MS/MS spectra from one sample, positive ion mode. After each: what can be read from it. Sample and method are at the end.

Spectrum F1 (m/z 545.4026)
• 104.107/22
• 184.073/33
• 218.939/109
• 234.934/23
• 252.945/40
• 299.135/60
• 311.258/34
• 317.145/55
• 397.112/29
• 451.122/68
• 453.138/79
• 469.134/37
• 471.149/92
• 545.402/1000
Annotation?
Composition C28H58NaO8+; not identified further. Another ion of the same compound would help confirm this. RT 30.3 min.

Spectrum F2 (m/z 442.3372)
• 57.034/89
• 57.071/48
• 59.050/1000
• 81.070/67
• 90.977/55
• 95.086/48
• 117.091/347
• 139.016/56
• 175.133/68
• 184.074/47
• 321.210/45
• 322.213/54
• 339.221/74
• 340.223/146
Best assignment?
Likely PPG (7), CC(O)COC(C)COC(C)COC(C)COC(C)COC(C)COC(C)CO or a close isomer (C21H44O8, [M+NH4]+). Likely class: Organooxygen compounds. Estimated probability 0.89. RT 30.3 min.
Fragment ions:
57.034 C3H5O+
57.071 C4H9+
59.050 C3H7O+
81.070 C6H9+
95.086 C7H11+
117.091 C6H13O2+
175.133 C9H19O3+
Chance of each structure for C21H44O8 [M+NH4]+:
PPG (7), CC(O)COC(C)COC(C)COC(C)COC(C)COC(C)COC(C)CO 0.33
CC(O)COCC(C)OCC(C)OCC(C)OCC(C)OCC(C)OCC(C)O 0.06
not listed 0.61

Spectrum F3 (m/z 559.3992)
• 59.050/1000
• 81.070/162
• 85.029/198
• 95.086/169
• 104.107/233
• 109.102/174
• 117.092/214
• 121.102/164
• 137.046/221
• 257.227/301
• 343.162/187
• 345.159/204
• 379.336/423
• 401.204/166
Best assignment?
Ion formula probably C34H55O6+. Estimated probability 0.63. RT 30.3 min.
Fragment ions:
59.050 C3H7O+
81.070 C6H9+
85.029 C4H5O2+
95.086 C7H11+
109.102 C8H13+
117.092 C6H13O2+
121.102 C9H13+
257.227 C19H29+
379.336 C28H43+

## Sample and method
Sample origin: Bathymodiolus azoricus
Acquired on: Q Exactive
Preparation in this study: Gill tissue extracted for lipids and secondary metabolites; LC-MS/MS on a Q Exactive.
Material: gill tissue
Dataset: Bathymodiolus comp
Keywords: metabolomics
